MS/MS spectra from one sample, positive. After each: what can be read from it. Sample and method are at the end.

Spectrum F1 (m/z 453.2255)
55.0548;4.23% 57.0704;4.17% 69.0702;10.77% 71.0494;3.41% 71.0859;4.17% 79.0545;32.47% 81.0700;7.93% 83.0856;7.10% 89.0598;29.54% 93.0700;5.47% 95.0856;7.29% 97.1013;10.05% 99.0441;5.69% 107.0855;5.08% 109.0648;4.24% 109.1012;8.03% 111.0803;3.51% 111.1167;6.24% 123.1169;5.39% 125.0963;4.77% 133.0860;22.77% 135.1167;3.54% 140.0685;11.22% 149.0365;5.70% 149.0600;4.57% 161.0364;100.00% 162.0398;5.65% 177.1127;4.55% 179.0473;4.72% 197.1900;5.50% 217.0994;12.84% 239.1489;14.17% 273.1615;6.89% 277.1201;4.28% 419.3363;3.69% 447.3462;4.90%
Small ions: 133.0860 C6H13O3+, 123.1169 C9H15+, 111.1167 C8H15+, 109.1012 C8H13+, 107.0855 C8H11+, 99.0441 C5H7O2+, 97.1013 C7H13+, 95.0856 C7H11+, 93.0700 C7H9+, 89.0598 C4H9O2+, 83.0856 C6H11+, 81.0700 C6H9+, 79.0545 C6H7+, 69.0702 C5H9+. Often a marker: 133.0860 (polyethylene glycol unit), 89.0598 (polyethylene glycol unit); isomers are possible. Retention 3.6 min.

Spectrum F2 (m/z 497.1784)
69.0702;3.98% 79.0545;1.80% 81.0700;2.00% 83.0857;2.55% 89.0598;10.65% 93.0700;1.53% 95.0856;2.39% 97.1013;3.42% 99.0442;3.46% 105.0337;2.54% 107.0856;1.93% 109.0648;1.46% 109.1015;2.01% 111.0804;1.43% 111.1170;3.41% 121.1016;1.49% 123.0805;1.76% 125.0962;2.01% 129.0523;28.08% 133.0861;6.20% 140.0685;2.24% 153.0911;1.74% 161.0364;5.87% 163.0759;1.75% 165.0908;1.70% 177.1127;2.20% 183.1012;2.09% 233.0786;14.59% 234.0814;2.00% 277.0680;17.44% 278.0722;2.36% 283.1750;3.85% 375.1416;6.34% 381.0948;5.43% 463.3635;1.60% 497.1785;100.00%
Ion C25H30NaO9+, likely [M+Na]+ of C25H30O9; structure open. This scan alone may not settle the call. (p = 0.83). Retention 3.6 min.
Peak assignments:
m/z 69.0702 C5H9+
m/z 79.0545 C6H7+
m/z 81.0700 C6H9+
m/z 83.0857 C6H11+
m/z 89.0598 C4H9O2+
m/z 93.0700 C7H9+
m/z 95.0856 C7H11+
m/z 97.1013 C7H13+
m/z 99.0442 C5H7O2+
m/z 105.0337 C7H5O+
m/z 107.0856 C8H11+
m/z 109.0648 C7H9O+
m/z 109.1015 C8H13+
m/z 111.0804 C7H11O+
m/z 111.1170 C8H15+
m/z 121.1016 C9H13+
m/z 123.0805 C8H11O+
m/z 125.0962 C8H13O+
m/z 129.0523 C4H10NaO3+
m/z 133.0861 C6H13O3+
m/z 153.0911 C9H13O2+
m/z 163.0759 C10H11O2+
m/z 165.0908 C10H13O2+
m/z 177.1127 C8H17O4+
m/z 183.1012 C10H15O3+
m/z 233.0786 C11H14NaO4+
m/z 277.0680 C12H14NaO6+
m/z 375.1416 C18H24NaO7+
m/z 381.0948 C19H18NaO7+
m/z 497.1785 precursor

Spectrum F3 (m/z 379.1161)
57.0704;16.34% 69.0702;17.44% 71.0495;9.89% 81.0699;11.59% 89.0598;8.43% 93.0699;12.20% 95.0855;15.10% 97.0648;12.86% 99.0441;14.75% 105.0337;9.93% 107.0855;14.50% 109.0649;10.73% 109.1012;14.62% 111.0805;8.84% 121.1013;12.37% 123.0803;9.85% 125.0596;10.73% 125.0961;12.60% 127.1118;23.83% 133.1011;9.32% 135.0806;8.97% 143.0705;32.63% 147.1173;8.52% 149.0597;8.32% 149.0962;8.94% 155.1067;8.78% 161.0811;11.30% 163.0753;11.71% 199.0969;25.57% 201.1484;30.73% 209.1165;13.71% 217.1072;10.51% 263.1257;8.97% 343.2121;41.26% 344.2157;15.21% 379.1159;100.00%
Ion C20H20NaO6+, likely [M+Na]+ of C20H20O6; structure open. This scan alone may not settle the call. (p = 0.70). Retention 3.6 min.
Peak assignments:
m/z 57.0704 C4H9+
m/z 69.0702 C5H9+
m/z 71.0495 C4H7O+
m/z 81.0699 C6H9+
m/z 89.0598 C4H9O2+
m/z 93.0699 C7H9+
m/z 95.0855 C7H11+
m/z 97.0648 C6H9O+
m/z 99.0441 C5H7O2+
m/z 105.0337 C7H5O+
m/z 107.0855 C8H11+
m/z 109.0649 C7H9O+
m/z 109.1012 C8H13+
m/z 111.0805 C7H11O+
m/z 121.1013 C9H13+
m/z 123.0803 C8H11O+
m/z 125.0596 C7H9O2+
m/z 125.0961 C8H13O+
m/z 127.1118 C8H15O+
m/z 133.1011 C10H13+
m/z 135.0806 C9H11O+
m/z 143.0705 C7H11O3+
m/z 147.1173 C11H15+
m/z 149.0597 C9H9O2+
m/z 149.0962 C10H13O+
m/z 155.1067 C9H15O2+
m/z 161.0811 C7H13O4+
m/z 163.0753 C10H11O2+
m/z 199.0969 C10H15O4+
m/z 209.1165 C12H17O3+
m/z 379.1159 precursor
Possible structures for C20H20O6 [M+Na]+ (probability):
Pluviatilol, COc1cc(C2OCC3C(c4ccc5c(c4)OCO5)OCC23)ccc1O 0.12
other 0.88

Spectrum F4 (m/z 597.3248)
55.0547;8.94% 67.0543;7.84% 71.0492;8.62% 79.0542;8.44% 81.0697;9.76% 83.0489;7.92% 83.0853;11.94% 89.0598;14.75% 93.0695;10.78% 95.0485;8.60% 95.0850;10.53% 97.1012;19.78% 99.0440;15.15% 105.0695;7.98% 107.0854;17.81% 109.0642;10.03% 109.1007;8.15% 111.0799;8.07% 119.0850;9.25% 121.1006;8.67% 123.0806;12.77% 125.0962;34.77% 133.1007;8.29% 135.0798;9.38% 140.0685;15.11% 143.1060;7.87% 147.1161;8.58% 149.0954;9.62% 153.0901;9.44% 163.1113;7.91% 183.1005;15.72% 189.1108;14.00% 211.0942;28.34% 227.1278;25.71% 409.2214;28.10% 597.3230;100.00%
Ion formula probably C29H50NaO11+. Retention 3.6 min.
Peak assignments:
m/z 55.0547 C4H7+
m/z 67.0543 C5H7+
m/z 71.0492 C4H7O+
m/z 79.0542 C6H7+
m/z 81.0697 C6H9+
m/z 83.0489 C5H7O+
m/z 83.0853 C6H11+
m/z 89.0598 C4H9O2+
m/z 93.0695 C7H9+
m/z 95.0485 C6H7O+
m/z 95.0850 C7H11+
m/z 97.1012 C7H13+
m/z 99.0440 C5H7O2+
m/z 105.0695 C8H9+
m/z 107.0854 C8H11+
m/z 109.0642 C7H9O+
m/z 109.1007 C8H13+
m/z 111.0799 C7H11O+
m/z 119.0850 C9H11+
m/z 121.1006 C9H13+
m/z 123.0806 C8H11O+
m/z 125.0962 C8H13O+
m/z 133.1007 C10H13+
m/z 135.0798 C9H11O+
m/z 143.1060 C8H15O2+
m/z 147.1161 C11H15+
m/z 149.0954 C10H13O+
m/z 163.1113 C11H15O+
m/z 211.0942 C9H16NaO4+
m/z 227.1278 C12H19O4+
m/z 597.3230 precursor

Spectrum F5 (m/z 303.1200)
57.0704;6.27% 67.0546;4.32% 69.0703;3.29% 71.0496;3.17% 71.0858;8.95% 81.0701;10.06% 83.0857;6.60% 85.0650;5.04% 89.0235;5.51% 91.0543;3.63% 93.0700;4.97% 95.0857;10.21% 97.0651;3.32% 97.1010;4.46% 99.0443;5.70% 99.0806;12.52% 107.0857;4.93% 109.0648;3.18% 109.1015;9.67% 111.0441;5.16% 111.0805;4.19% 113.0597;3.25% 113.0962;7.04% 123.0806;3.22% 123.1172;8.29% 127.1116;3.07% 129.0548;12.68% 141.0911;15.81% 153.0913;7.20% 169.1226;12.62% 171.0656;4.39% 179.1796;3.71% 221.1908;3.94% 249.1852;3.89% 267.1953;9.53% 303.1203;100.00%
Ion formula probably C15H20NaO5+. (p = 0.56). Retention 3.6 min.
Peak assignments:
m/z 57.0704 C4H9+
m/z 67.0546 C5H7+
m/z 69.0703 C5H9+
m/z 71.0496 C4H7O+
m/z 71.0858 C5H11+
m/z 81.0701 C6H9+
m/z 83.0857 C6H11+
m/z 85.0650 C5H9O+
m/z 89.0235 C3H5O3+
m/z 91.0543 C7H7+
m/z 93.0700 C7H9+
m/z 95.0857 C7H11+
m/z 97.0651 C6H9O+
m/z 97.1010 C7H13+
m/z 99.0443 C5H7O2+
m/z 99.0806 C6H11O+
m/z 107.0857 C8H11+
m/z 109.0648 C7H9O+
m/z 109.1015 C8H13+
m/z 111.0441 C6H7O2+
m/z 111.0805 C7H11O+
m/z 113.0597 C6H9O2+
m/z 113.0962 C7H13O+
m/z 123.0806 C8H11O+
m/z 123.1172 C9H15+
m/z 127.1116 C8H15O+
m/z 129.0548 C6H9O3+
m/z 141.0911 C8H13O2+
m/z 153.0913 C9H13O2+
m/z 169.1226 C10H17O2+
m/z 171.0656 C8H11O4+
m/z 303.1203 precursor

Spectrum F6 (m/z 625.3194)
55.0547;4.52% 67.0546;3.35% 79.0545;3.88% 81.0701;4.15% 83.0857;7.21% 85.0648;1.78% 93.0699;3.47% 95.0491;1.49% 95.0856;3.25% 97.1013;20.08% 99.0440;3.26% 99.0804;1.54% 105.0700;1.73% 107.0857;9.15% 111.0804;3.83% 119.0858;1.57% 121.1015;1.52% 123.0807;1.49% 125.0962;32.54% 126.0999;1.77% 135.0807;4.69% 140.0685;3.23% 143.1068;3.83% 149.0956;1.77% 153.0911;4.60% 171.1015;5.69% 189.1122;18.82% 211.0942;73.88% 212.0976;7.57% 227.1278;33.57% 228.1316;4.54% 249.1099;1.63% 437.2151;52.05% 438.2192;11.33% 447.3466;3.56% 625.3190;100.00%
Ion formula probably C30H50NaO12+. Retention 3.6 min.
Peak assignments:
m/z 55.0547 C4H7+
m/z 67.0546 C5H7+
m/z 79.0545 C6H7+
m/z 81.0701 C6H9+
m/z 83.0857 C6H11+
m/z 93.0699 C7H9+
m/z 95.0856 C7H11+
m/z 97.1013 C7H13+
m/z 99.0440 C5H7O2+
m/z 107.0857 C8H11+
m/z 111.0804 C7H11O+
m/z 125.0962 C8H13O+
m/z 135.0807 C9H11O+
m/z 143.1068 C8H15O2+
m/z 153.0911 C9H13O2+
m/z 171.1015 C9H15O3+
m/z 189.1122 C9H17O4+
m/z 211.0942 C9H16NaO4+
m/z 227.1278 C12H19O4+
m/z 437.2151 C21H34NaO8+
m/z 625.3190 precursor

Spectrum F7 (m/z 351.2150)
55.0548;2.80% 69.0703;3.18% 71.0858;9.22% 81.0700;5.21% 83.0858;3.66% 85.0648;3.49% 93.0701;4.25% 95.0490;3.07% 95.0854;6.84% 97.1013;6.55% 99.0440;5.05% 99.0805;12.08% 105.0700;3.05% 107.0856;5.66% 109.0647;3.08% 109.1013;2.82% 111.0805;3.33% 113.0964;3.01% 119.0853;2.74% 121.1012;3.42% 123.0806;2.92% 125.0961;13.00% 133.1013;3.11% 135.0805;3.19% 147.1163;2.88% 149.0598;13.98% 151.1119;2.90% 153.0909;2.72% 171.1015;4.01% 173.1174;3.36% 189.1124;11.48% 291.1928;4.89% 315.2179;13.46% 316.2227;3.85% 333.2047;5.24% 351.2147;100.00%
Neutral losses: H2O to 333.2047, C2H4O2 to 291.1928. Small ions: 173.1174 C9H17O3+, 151.1119 C10H15O+, 147.1163 C11H15+, 135.0805 C9H11O+, 133.1013 C10H13+, 125.0961 C8H13O+, 123.0806 C8H11O+, 121.1012 C9H13+, 119.0853 C9H11+, 113.0964 C7H13O+, 111.0805 C7H11O+, 109.1013 C8H13+, 109.0647 C7H9O+, 107.0856 C8H11+, 105.0700 C8H9+, 99.0805 C6H11O+, 99.0440 C5H7O2+, 97.1013 C7H13+, 95.0854 C7H11+, 93.0701 C7H9+, 85.0648 C5H9O+, 83.0858 C6H11+, 81.0700 C6H9+, 71.0858 C5H11+, 69.0703 C5H9+, 55.0548 C4H7+. Candidate ion formulas, none certain: C18H32NaO5+ 0.26. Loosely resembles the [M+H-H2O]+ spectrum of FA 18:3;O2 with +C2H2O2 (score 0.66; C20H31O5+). Retention 3.6 min.

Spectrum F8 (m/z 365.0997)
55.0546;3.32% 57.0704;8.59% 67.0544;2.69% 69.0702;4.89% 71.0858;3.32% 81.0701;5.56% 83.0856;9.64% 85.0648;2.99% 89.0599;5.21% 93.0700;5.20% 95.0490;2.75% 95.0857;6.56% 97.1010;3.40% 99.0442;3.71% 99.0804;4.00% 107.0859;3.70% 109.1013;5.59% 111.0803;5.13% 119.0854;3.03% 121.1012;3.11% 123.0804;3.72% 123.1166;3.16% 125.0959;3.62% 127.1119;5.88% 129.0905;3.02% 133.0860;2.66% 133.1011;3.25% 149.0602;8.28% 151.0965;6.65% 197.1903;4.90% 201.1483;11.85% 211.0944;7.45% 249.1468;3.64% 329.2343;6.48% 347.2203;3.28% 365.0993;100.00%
Ion C19H18NaO6+, likely [M+Na]+ of C19H18O6; structure open. This scan alone may not settle the call. (p = 0.72). Retention 3.6 min.
Peak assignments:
m/z 55.0546 C4H7+
m/z 57.0704 C4H9+
m/z 67.0544 C5H7+
m/z 69.0702 C5H9+
m/z 71.0858 C5H11+
m/z 81.0701 C6H9+
m/z 83.0856 C6H11+
m/z 85.0648 C5H9O+
m/z 89.0599 C4H9O2+
m/z 93.0700 C7H9+
m/z 95.0490 C6H7O+
m/z 95.0857 C7H11+
m/z 97.1010 C7H13+
m/z 99.0442 C5H7O2+
m/z 99.0804 C6H11O+
m/z 107.0859 C8H11+
m/z 109.1013 C8H13+
m/z 111.0803 C7H11O+
m/z 119.0854 C9H11+
m/z 121.1012 C9H13+
m/z 123.0804 C8H11O+
m/z 125.0959 C8H13O+
m/z 129.0905 C7H13O2+
m/z 133.1011 C10H13+
m/z 149.0602 C9H9O2+
m/z 365.0993 precursor

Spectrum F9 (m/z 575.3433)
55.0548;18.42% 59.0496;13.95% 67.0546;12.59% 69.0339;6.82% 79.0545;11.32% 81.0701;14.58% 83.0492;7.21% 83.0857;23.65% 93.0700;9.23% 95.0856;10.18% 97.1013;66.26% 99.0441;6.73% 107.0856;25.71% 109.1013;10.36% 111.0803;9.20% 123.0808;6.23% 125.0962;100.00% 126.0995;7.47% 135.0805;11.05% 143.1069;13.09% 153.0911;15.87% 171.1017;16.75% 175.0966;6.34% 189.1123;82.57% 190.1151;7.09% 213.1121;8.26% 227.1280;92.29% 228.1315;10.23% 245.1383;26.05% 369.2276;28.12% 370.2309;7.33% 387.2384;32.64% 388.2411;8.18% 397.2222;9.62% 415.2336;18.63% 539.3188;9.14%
Ion formula probably C29H51O11+. Retention 3.6 min.
Peak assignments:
m/z 55.0548 C4H7+
m/z 59.0496 C3H7O+
m/z 67.0546 C5H7+
m/z 69.0339 C4H5O+
m/z 79.0545 C6H7+
m/z 81.0701 C6H9+
m/z 83.0492 C5H7O+
m/z 83.0857 C6H11+
m/z 93.0700 C7H9+
m/z 95.0856 C7H11+
m/z 97.1013 C7H13+
m/z 99.0441 C5H7O2+
m/z 107.0856 C8H11+
m/z 109.1013 C8H13+
m/z 111.0803 C7H11O+
m/z 123.0808 C8H11O+
m/z 125.0962 C8H13O+
m/z 135.0805 C9H11O+
m/z 143.1069 C8H15O2+
m/z 153.0911 C9H13O2+
m/z 171.1017 C9H15O3+
m/z 175.0966 C8H15O4+
m/z 189.1123 C9H17O4+
m/z 213.1121 C11H17O4+
m/z 227.1280 C12H19O4+
m/z 245.1383 C12H21O5+
m/z 369.2276 C20H33O6+
m/z 387.2384 C20H35O7+
m/z 397.2222 C21H33O7+
m/z 415.2336 C21H35O8+

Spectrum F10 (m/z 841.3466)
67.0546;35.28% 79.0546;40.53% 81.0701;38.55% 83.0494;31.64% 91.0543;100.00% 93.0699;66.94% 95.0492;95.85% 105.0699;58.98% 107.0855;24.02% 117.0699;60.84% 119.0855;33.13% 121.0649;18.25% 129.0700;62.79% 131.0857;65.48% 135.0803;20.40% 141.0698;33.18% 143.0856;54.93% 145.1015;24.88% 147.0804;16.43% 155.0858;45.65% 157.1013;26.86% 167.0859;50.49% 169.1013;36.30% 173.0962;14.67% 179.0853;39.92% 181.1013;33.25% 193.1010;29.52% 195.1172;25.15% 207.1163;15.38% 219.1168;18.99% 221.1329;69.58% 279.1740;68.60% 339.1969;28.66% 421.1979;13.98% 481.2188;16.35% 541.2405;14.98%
Small ions: 169.1013 C13H13+, 157.1013 C12H13+, 155.0858 C12H11+, 145.1015 C11H13+, 143.0856 C11H11+, 141.0698 C11H9+, 131.0857 C10H11+, 129.0700 C10H9+, 121.0649 C8H9O+, 119.0855 C9H11+, 117.0699 C9H9+, 107.0855 C8H11+, 105.0699 C8H9+, 95.0492 C6H7O+, 93.0699 C7H9+, 91.0543 C7H7+, 83.0494 C5H7O+, 81.0701 C6H9+, 79.0546 C6H7+, 67.0546 C5H7+. Often a marker: 91.0543 (benzyl or tropylium); isomers are possible. Retention 3.5 min.

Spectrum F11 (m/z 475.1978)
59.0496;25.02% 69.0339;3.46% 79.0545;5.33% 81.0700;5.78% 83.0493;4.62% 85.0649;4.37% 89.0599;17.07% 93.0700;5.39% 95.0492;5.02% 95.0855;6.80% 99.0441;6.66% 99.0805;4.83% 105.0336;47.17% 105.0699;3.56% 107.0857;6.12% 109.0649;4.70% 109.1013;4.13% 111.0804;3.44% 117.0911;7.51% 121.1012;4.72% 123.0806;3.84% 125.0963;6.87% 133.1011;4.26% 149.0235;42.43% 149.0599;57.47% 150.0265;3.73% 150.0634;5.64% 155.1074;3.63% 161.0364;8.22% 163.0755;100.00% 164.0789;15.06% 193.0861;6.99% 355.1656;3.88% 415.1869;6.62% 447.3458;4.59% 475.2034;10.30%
Tentatively O=C(OCCOCCOCCOCCOCCOC(=O)c1ccccc1)C(=O)c1ccccc1 or a related isomer (C25H30O9, [M+H]+). (p = 0.50). Retention 3.6 min.
Peak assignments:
m/z 59.0496 C3H7O+
m/z 79.0545 C6H7+
m/z 81.0700 C6H9+
m/z 83.0493 C5H7O+
m/z 85.0649 C5H9O+
m/z 89.0599 C4H9O2+
m/z 93.0700 C7H9+
m/z 95.0492 C6H7O+
m/z 95.0855 C7H11+
m/z 99.0441 C5H7O2+
m/z 99.0805 C6H11O+
m/z 105.0336 C7H5O+
m/z 107.0857 C8H11+
m/z 109.0649 C7H9O+
m/z 109.1013 C8H13+
m/z 117.0911 C6H13O2+
m/z 121.1012 C9H13+
m/z 125.0963 C8H13O+
m/z 133.1011 C10H13+
m/z 149.0235 C8H5O3+
m/z 149.0599 C9H9O2+
m/z 163.0755 C10H11O2+
m/z 193.0861 C11H13O3+
Possible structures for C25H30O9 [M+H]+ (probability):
O=C(OCCOCCOCCOCCOCCOC(=O)c1ccccc1)C(=O)c1ccccc1 0.16
other 0.84

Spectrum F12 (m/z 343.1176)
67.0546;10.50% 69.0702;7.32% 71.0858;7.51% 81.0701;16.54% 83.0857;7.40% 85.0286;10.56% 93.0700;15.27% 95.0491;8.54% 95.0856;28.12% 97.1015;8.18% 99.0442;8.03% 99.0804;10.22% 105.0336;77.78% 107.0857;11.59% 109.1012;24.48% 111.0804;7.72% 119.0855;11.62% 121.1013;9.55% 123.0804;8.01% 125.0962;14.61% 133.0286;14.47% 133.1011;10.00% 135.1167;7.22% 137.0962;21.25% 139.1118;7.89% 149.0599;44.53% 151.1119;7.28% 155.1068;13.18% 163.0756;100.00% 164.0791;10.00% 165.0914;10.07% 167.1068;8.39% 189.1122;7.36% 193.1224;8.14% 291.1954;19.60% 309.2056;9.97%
Ion C19H19O6+, likely [M+H]+ of C19H18O6; structure open. (p = 0.87). Retention 3.6 min.
Peak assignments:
m/z 67.0546 C5H7+
m/z 69.0702 C5H9+
m/z 71.0858 C5H11+
m/z 81.0701 C6H9+
m/z 83.0857 C6H11+
m/z 85.0286 C4H5O2+
m/z 93.0700 C7H9+
m/z 95.0491 C6H7O+
m/z 95.0856 C7H11+
m/z 97.1015 C7H13+
m/z 99.0442 C5H7O2+
m/z 99.0804 C6H11O+
m/z 105.0336 C7H5O+
m/z 107.0857 C8H11+
m/z 109.1012 C8H13+
m/z 111.0804 C7H11O+
m/z 119.0855 C9H11+
m/z 121.1013 C9H13+
m/z 123.0804 C8H11O+
m/z 125.0962 C8H13O+
m/z 133.0286 C8H5O2+
m/z 133.1011 C10H13+
m/z 137.0962 C9H13O+
m/z 149.0599 C9H9O2+
m/z 163.0756 C10H11O2+
m/z 165.0914 C10H13O2+
Possible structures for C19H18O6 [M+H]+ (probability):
2-[2-(2-oxo-2-phenylacetyl)oxyethoxy]ethyl benzoate, O=C(OCCOCCOC(=O)c1ccccc1)C(=O)c1ccccc1 0.25
[3-(2-benzoyloxyethoxy)-3-oxopropyl] benzoate, O=C(CCOC(=O)c1ccccc1)OCCOC(=O)c1ccccc1 0.04
other 0.71

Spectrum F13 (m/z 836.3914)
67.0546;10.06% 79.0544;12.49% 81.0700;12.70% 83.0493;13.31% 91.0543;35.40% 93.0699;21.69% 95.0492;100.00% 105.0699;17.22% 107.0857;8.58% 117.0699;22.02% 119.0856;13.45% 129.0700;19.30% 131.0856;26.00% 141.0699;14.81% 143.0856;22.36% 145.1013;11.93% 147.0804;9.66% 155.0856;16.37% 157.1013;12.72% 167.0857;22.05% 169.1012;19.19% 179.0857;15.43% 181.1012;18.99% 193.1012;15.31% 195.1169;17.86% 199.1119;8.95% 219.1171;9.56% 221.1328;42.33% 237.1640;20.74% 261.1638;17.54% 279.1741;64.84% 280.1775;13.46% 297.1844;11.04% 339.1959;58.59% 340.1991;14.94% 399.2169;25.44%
Small ions: 169.1012 C13H13+, 157.1013 C12H13+, 155.0856 C12H11+, 145.1013 C11H13+, 143.0856 C11H11+, 141.0699 C11H9+, 131.0856 C10H11+, 129.0700 C10H9+, 119.0856 C9H11+, 117.0699 C9H9+, 107.0857 C8H11+, 105.0699 C8H9+, 95.0492 C6H7O+, 93.0699 C7H9+, 91.0543 C7H7+, 83.0493 C5H7O+, 81.0700 C6H9+, 79.0544 C6H7+, 67.0546 C5H7+. Often a marker: 91.0543 (benzyl or tropylium); isomers are possible. Retention 3.5 min.

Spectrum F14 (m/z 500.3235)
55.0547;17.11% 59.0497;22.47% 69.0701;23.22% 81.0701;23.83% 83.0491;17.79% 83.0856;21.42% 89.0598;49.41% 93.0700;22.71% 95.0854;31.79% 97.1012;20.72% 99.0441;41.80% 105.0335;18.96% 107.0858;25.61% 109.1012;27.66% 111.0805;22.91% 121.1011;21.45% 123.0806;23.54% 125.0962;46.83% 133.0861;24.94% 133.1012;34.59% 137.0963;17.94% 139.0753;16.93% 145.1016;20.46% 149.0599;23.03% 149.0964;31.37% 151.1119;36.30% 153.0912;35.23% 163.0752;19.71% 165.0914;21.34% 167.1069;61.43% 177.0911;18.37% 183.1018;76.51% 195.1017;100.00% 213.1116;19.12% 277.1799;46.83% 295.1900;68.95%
Ion C26H46NO8+, likely [M+NH4]+ of C26H42O8; structure open. This scan alone may not settle the call. (p = 0.86). Retention 3.6 min.
Peak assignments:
m/z 55.0547 C4H7+
m/z 59.0497 C3H7O+
m/z 69.0701 C5H9+
m/z 81.0701 C6H9+
m/z 83.0491 C5H7O+
m/z 83.0856 C6H11+
m/z 89.0598 C4H9O2+
m/z 93.0700 C7H9+
m/z 95.0854 C7H11+
m/z 97.1012 C7H13+
m/z 99.0441 C5H7O2+
m/z 105.0335 C7H5O+
m/z 107.0858 C8H11+
m/z 109.1012 C8H13+
m/z 111.0805 C7H11O+
m/z 121.1011 C9H13+
m/z 123.0806 C8H11O+
m/z 125.0962 C8H13O+
m/z 133.0861 C6H13O3+
m/z 133.1012 C10H13+
m/z 137.0963 C9H13O+
m/z 139.0753 C8H11O2+
m/z 145.1016 C11H13+
m/z 149.0599 C9H9O2+
m/z 149.0964 C10H13O+
m/z 151.1119 C10H15O+
m/z 153.0912 C9H13O2+
m/z 163.0752 C10H11O2+
m/z 165.0914 C10H13O2+
m/z 167.1069 C10H15O2+
m/z 177.0911 C11H13O2+
m/z 183.1018 C10H15O3+
m/z 195.1017 C11H15O3+
m/z 213.1116 C11H17O4+
m/z 277.1799 C17H25O3+
m/z 295.1900 C17H27O4+

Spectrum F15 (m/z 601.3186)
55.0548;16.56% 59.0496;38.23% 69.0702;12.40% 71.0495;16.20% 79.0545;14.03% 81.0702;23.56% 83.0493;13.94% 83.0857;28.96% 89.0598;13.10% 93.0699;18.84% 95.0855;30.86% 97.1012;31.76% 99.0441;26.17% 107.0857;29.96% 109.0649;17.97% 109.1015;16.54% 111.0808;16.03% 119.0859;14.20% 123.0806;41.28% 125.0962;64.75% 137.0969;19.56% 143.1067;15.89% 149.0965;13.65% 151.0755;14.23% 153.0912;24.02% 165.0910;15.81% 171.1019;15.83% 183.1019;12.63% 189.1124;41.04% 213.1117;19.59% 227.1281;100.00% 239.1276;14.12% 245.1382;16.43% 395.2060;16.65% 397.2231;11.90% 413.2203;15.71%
Ion C30H49O12+, likely [M+H]+ of C30H48O12; structure open. This scan alone may not settle the call. (p = 0.78). Retention 3.5 min.
Peak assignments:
m/z 55.0548 C4H7+
m/z 59.0496 C3H7O+
m/z 69.0702 C5H9+
m/z 71.0495 C4H7O+
m/z 79.0545 C6H7+
m/z 81.0702 C6H9+
m/z 83.0493 C5H7O+
m/z 83.0857 C6H11+
m/z 89.0598 C4H9O2+
m/z 93.0699 C7H9+
m/z 95.0855 C7H11+
m/z 97.1012 C7H13+
m/z 99.0441 C5H7O2+
m/z 107.0857 C8H11+
m/z 109.0649 C7H9O+
m/z 109.1015 C8H13+
m/z 111.0808 C7H11O+
m/z 119.0859 C9H11+
m/z 123.0806 C8H11O+
m/z 125.0962 C8H13O+
m/z 137.0969 C9H13O+
m/z 143.1067 C8H15O2+
m/z 149.0965 C10H13O+
m/z 151.0755 C9H11O2+
m/z 153.0912 C9H13O2+
m/z 165.0910 C10H13O2+
m/z 171.1019 C9H15O3+
m/z 183.1019 C10H15O3+
m/z 189.1124 C9H17O4+
m/z 213.1117 C11H17O4+
m/z 227.1281 C12H19O4+
m/z 239.1276 C13H19O4+
m/z 245.1382 C12H21O5+
m/z 395.2060 C21H31O7+
m/z 397.2231 C21H33O7+

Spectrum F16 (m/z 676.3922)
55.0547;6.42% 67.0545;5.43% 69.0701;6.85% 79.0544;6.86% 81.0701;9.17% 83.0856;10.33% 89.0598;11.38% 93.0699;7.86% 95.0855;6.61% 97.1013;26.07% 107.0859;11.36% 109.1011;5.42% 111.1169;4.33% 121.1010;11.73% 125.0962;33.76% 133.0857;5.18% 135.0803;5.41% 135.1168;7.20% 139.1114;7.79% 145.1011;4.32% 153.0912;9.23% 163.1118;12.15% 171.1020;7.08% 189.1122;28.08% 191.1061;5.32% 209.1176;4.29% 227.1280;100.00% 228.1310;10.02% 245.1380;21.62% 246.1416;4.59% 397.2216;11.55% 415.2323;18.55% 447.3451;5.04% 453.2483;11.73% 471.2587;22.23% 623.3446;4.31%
Small ions: 171.1020 C9H15O3+, 163.1118 C11H15O+, 135.1168 C10H15+, 125.0962 C8H13O+, 121.1010 C9H13+, 109.1011 C8H13+, 107.0859 C8H11+, 97.1013 C7H13+, 95.0855 C7H11+, 93.0699 C7H9+, 89.0598 C4H9O2+, 83.0856 C6H11+, 81.0701 C6H9+, 79.0544 C6H7+, 69.0701 C5H9+, 67.0545 C5H7+, 55.0547 C4H7+. Candidate ion formulas, none certain: C33H58NO13+ 0.20. Retention 3.6 min.

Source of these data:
Organism: Homo sapiens
Instrument: Q Exactive
Sample: method: C18 reverse phase, positive ESI, Q Exactive; material: oral cavity swab; extract: ethanol-water (9:1); time: day 3
Tags: SEED, untargeted metabolomics, fecal
Accession: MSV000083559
